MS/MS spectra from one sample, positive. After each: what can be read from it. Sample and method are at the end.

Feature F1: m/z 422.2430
62.9823;0.05 / 69.0706;0.05 "C5H9+" / 224.1425;0.06 "C16H18N+ loss of C7H19O4P" / 251.1537;0.04 / 252.1363;0.06 "C10H23NO4P+ loss of C13H14" / 280.1689;0.50 / 281.1739;0.06 / 282.1239;0.16 "C14H21NO3P+ loss of C9H16O" / 282.1873;0.05 / 294.1855;0.19 "C20H24NO+ loss of C3H13O3P" / 295.1919;1.00 / 296.1974;0.18 / 322.1917;0.16 / 350.1857;0.22 "C19H29NO3P+ loss of C4H8O" / 354.1799;0.07 / 376.2578;0.37 / 377.2611;0.07 / 422.2434;0.42 "precursor".
ID: Best ion formula, uncertain: C23H37NO4P+. Possibly formed in the source. Retention 558 s.

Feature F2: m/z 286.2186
67.0549;0.22 "C5H7+" / 69.0702;0.62 "C5H9+" / 72.9194;0.10 / 75.0265;0.75 "C3H7S+" / 81.0701;0.13 "C6H9+" / 85.0652;0.19 "C5H9O+" / 87.9548;0.11 / 93.0367;0.21 "C3H9OS+ loss of C13H23N" / 107.0857;0.12 "C8H11+ loss of C8H21NOS" / 111.1170;0.21 "C8H15+ loss of C8H17NOS" / 114.9302;0.10 / 242.2300;0.15 / 245.0786;0.20 / 269.0435;1.00 / 270.0506;0.33 / 271.0551;0.23 / 272.0661;0.17 / 286.2199;0.27 "precursor".
ID: Best ion formula, uncertain: C16H32NOS+. Retention 558 s.

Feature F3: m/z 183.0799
69.0342;0.07 "C4H5O+ loss of C9H6" / 95.0494;0.03 / 98.9843;0.11 / 105.0336;1.00 "C7H5O+ benzoyl" / 106.0368;0.05 / 113.9637;0.16 / 127.0153;0.03 / 141.9585;0.04 / 183.0800;0.26 "precursor".
ID: Likely Benzophenone, O=C(c1ccccc1)c1ccccc1 (C13H10O, [M+H]+). Likely class: Benzene and substituted derivatives. Retention 558 s.
Possible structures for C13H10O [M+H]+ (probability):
- Benzophenone, O=C(c1ccccc1)c1ccccc1 (0.80)
- 1-phenylhepta-3,5-diyn-1-one, CC#CC#CCC(=O)c1ccccc1 (0.04)
- other (0.16)

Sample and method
The study covers: Bacteria, Fungi
MS platform: Q Exactive Plus
Material: building material coupon swab
Setting: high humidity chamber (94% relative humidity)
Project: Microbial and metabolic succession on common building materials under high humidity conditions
Keywords: metabolomics, built environment
